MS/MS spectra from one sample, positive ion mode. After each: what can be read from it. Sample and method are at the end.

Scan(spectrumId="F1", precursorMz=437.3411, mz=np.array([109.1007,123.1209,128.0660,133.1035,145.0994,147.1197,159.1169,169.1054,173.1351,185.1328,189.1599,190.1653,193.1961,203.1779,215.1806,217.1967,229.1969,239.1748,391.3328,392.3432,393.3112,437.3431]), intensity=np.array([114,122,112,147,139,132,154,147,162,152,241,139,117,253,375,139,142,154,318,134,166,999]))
Fragments with one fitting formula: 109.1007 C8H13+. RT 7.6 min.

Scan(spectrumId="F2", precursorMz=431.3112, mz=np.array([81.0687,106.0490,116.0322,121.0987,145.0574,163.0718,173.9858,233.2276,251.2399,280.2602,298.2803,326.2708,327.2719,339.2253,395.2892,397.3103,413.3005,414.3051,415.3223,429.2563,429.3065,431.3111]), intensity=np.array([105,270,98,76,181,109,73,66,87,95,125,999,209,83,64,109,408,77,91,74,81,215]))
Precursor loses H2O to 413.3005. Fragments with one fitting formula: 106.0490 C3H8NO3+. Tentative formulas, best first: C22H43N2O6+ 0.22. RT 7.6 min.

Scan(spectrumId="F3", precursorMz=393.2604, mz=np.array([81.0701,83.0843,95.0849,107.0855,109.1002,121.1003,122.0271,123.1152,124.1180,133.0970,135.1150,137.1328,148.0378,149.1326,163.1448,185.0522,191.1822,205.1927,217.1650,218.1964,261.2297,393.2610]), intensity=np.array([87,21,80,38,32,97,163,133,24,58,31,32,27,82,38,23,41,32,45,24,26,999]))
Ion formula C21H38NaO5+; adduct and structure open. This ion alone may not settle the call. RT 7.6 min.

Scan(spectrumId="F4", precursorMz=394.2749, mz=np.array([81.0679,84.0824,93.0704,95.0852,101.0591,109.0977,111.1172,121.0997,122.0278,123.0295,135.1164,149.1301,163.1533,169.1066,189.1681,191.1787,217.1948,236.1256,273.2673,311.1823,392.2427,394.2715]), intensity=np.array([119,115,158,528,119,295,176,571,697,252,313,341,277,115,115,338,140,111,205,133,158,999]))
Ion formula C23H40NO2S+; adduct and structure open. A better scan would help confirm this. RT 7.6 min.

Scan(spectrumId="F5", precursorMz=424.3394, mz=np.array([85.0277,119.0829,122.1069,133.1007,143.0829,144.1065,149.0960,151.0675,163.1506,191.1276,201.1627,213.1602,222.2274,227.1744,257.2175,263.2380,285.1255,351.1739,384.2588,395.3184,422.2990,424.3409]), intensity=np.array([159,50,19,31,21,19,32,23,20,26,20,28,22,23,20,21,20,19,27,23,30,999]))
Ion formula C25H46NO4+; adduct and structure open. A better scan would help confirm this. RT 7.6 min.

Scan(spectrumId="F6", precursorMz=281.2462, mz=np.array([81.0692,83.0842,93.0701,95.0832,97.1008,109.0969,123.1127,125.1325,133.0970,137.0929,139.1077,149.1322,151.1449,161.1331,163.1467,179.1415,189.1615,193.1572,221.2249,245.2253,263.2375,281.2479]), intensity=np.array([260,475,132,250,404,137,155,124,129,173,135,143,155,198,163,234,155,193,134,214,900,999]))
Ion formula probably C18H33O2+. A better scan would help confirm this. RT 7.7 min.

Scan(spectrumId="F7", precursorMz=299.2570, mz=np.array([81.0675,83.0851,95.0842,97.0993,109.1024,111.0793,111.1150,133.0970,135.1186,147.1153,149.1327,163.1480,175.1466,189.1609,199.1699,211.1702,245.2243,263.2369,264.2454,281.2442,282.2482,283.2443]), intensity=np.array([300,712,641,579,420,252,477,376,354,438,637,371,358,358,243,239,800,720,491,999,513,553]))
Ion formula C18H35O3+; adduct and structure open. A better scan would help confirm this. RT 7.7 min.

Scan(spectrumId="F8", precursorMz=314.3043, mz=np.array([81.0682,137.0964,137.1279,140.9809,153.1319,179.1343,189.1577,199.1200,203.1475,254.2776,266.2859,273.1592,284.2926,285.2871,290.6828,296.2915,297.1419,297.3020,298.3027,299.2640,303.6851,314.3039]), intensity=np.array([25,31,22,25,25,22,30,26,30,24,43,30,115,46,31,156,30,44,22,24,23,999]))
Ion formula probably C19H40NO2+. RT 7.7 min.

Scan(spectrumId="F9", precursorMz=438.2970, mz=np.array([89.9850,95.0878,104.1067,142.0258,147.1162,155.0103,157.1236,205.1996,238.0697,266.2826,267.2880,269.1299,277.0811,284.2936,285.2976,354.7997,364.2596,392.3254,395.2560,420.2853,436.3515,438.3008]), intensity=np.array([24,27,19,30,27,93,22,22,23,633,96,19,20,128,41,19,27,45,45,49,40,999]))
Tentative formulas, best first: C21H45NO6P+ 0.90. Top candidate: [M+H]+ of C21H44NO6P. Assuming C21H45NO6P+: assigned ions: 420.2853 C21H43NO5P+, 364.2596 C18H39NO4P+, 284.2936 C18H38NO+, 266.2826 C18H36N+, 155.0103 C3H8O5P+, 147.1162 C11H15+, 142.0258 C2H9NO4P+. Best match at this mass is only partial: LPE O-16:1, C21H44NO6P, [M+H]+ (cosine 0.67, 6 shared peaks). RT 7.7 min.

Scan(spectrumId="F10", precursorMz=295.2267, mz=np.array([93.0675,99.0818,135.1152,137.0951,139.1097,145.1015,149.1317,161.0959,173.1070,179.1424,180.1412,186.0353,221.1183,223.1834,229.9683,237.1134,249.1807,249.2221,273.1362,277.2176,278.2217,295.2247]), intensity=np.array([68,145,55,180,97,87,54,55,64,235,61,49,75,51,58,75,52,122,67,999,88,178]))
Likely formula C18H30O3 ([M+H]+, ion C18H31O3+). RT 7.8 min.

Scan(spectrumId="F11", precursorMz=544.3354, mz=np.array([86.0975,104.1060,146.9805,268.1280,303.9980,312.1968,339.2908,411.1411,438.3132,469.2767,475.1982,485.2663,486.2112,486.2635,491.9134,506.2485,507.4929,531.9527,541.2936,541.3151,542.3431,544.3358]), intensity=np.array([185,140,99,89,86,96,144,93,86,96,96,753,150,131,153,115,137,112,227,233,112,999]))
Ion formula C26H52NNaO7P+; adduct and structure open. A better scan would help confirm this. RT 7.8 min.

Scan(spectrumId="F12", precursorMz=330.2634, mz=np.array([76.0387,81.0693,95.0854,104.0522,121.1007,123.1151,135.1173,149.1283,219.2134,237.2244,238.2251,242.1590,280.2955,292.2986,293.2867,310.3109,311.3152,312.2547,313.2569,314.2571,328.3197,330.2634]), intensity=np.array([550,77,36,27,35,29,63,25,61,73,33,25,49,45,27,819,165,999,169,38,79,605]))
Fragments with one fitting formula: 81.0693 C6H9+, 76.0387 C2H6NO2+. RT 7.8 min.

Scan(spectrumId="F13", precursorMz=343.2837, mz=np.array([81.0695,95.0847,109.1004,119.0859,121.1005,123.1159,135.1159,137.1334,149.1306,155.1064,161.1325,173.1184,201.1487,243.2103,261.2211,262.2230,279.2314,280.2346,297.2423,307.2634,325.2754,343.2825]), intensity=np.array([163,184,181,60,87,167,90,72,54,99,92,80,75,171,281,83,999,165,194,61,152,178]), annotation=["C6H9+","C7H11+","C8H13+","C9H11+","C9H13+","C9H15+","C10H15+","","","C9H15O2+","C12H17+","","","C18H27+","C18H29O+ (loss of C2H10O3)","","C18H31O2+ (loss of C2H8O2)","","","","","C20H39O4+ (precursor)"])
Likely formula C20H38O4 ([M+H]+, ion C20H39O4+). Class: Fatty Acyls. Confidence 0.83. RT 7.9 min.

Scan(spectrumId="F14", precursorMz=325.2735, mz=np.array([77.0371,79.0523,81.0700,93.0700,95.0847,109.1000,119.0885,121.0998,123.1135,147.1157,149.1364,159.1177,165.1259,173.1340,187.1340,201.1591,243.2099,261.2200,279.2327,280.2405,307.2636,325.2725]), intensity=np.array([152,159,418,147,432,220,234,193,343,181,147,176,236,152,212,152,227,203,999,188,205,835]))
Ion formula C20H37O3+; adduct and structure open. A better scan would help confirm this. RT 7.9 min.

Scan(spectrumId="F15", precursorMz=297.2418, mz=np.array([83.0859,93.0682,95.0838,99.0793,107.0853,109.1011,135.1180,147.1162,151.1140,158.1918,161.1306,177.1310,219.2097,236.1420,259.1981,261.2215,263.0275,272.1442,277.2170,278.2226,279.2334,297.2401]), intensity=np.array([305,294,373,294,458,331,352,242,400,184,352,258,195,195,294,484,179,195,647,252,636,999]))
Ion formula C18H33O3+; adduct and structure open. RT 7.9 min.

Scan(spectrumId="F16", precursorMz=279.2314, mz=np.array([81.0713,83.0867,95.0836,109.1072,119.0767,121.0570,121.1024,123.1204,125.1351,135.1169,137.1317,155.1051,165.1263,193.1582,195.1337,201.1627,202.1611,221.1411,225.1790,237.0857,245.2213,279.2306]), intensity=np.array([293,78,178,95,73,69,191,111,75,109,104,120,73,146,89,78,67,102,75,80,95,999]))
Ion formula C18H31O2+; adduct and structure open. RT 7.9 min.

Scan(spectrumId="F17", precursorMz=435.2498, mz=np.array([83.0870,98.9832,121.1017,123.1162,127.1133,133.1002,135.1130,155.0099,161.1327,165.1632,173.0213,175.1455,245.2267,255.2067,263.2376,264.2423,273.2256,337.2726,338.2790,417.2422,418.2325,433.3235]), intensity=np.array([63,73,69,84,45,79,69,479,105,50,97,86,215,58,803,70,80,999,134,233,98,79]), annotation=["","H4O4P+","","C9H15+","","C10H13+","","C3H8O5P+","C12H17+","C12H21+","","","","","","","","C21H37O3+ (loss of H3PO4)","","","",""])
A weak lead: LPA 18:2, C21H39O7P, [M+H]+. A better scan would help confirm this. Confidence 0.69. RT 7.9 min.

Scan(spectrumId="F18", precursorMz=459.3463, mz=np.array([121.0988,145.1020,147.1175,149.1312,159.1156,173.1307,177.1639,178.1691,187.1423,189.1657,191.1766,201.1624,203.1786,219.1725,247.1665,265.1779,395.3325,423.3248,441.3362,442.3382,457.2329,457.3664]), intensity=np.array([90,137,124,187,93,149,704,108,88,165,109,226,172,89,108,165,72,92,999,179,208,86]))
Likely formula C29H46O4 ([M+H]+, ion C29H47O4+). RT 7.9 min.

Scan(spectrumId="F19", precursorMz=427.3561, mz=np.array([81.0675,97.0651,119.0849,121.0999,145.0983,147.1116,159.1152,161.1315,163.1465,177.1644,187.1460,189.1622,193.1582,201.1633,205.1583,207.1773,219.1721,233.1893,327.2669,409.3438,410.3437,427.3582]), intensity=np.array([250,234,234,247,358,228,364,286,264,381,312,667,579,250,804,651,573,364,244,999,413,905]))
Precursor loses H2O to 409.3438. Fragments with one fitting formula: 161.1315 C12H17+, 147.1116 C6H15N2O2+, 119.0849 C9H11+. RT 7.9 min.

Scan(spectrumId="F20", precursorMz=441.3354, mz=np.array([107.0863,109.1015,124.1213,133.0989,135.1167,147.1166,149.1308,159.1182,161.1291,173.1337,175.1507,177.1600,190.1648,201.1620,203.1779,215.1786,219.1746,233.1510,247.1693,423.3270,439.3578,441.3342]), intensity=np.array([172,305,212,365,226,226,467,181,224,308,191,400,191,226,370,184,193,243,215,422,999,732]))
Likely formula C29H44O3 ([M+H]+, ion C29H45O3+). RT 7.9 min.

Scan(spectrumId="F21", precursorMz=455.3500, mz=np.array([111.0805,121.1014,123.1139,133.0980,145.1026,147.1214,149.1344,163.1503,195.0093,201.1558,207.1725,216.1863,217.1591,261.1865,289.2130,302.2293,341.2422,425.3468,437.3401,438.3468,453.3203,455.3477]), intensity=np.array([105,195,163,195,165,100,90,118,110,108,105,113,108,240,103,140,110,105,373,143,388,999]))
Ion formula C30H47O3+; adduct and structure open. A better scan would help confirm this. RT 8.0 min.

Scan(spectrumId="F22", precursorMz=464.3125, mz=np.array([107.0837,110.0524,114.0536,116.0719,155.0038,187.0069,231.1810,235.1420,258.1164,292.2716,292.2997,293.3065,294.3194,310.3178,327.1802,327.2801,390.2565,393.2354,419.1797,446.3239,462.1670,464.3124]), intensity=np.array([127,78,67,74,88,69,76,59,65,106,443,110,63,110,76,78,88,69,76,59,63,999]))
Ion formula C23H47NO6P+; adduct and structure open. A better scan would help confirm this. RT 8.0 min.

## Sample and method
Sample origin: Mus musculus
MS platform: maXis
Health: autism spectrum disorder model
Dataset: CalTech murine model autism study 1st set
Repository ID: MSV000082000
